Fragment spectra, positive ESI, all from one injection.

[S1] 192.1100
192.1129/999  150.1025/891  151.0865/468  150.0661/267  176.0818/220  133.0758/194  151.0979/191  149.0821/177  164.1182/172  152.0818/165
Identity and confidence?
By mass alone: 151.0979 C7H11N4+, 150.1025 C8H12N3+, 149.0821 C7H9N4+. Elutes at 705 s.

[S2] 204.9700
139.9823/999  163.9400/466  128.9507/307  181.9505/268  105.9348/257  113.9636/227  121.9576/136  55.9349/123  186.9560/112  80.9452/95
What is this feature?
Reads as inorganic or metal-containing ion. Elutes at 738 s.

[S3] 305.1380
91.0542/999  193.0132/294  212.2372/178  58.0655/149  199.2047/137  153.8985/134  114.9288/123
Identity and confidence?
Best ion formula, uncertain: C17H21O5+. Elutes at 614 s.
Fragment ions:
- 193.0132 C9H5O5+
- 91.0542 C7H7+
Structure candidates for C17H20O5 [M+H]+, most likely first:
- CC1=C(OCc2ccccc2)C(C2COC(C)(C)O2)OC1=O: 0.17
- CC1=C(OCc2ccccc2)C(=O)OC1C1COC(C)(C)O1: 0.06
- none of these: 0.77

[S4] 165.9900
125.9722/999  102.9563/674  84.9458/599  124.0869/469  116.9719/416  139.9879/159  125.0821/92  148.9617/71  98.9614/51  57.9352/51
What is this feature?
Reads as inorganic or metal-containing ion. Elutes at 597 s.

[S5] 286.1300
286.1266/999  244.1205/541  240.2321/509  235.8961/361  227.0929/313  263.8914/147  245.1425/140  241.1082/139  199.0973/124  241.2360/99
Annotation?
Losses from the precursor: C2H2O to 244.1205, CH3NO to 241.1082. Elutes at 703 s.

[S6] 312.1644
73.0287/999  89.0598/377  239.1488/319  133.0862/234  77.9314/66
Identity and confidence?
Ion C12H26NO8+, likely [M+NH4]+ of C12H22O8; structure open. Likely class: Carboxylic acids and derivatives. Elutes at 632 s.
Fragment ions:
- 239.1488 C10H23O6+
- 133.0862 C6H13O3+
- 89.0598 C4H9O2+
- 73.0287 C3H5O2+
Structure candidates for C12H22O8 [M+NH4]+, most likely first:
- O=COCCOCCOCCOCCOCCOC=O (in silico): 0.18
- none of these: 0.82

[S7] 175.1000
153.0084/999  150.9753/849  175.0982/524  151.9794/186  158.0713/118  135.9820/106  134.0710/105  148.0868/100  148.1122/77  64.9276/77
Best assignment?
No annotation. Elutes at 707 s.

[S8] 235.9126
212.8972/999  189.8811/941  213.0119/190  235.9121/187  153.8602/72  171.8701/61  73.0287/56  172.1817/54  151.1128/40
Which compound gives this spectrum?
Reads as inorganic or metal-containing ion. Elutes at 599 s.

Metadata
Sample origin: Mus musculus
MS platform: Q Exactive
This injection: treatment: control (no sleep deprivation); material: serum; strain: C57BL/6N; health: healthy; extract: methanol-water (4:1); method: C18 reverse phase, positive mode, Q Exactive
Dataset: ONR Primary - plasma
Tags: sleep, GNPS, plasma, metabolomics
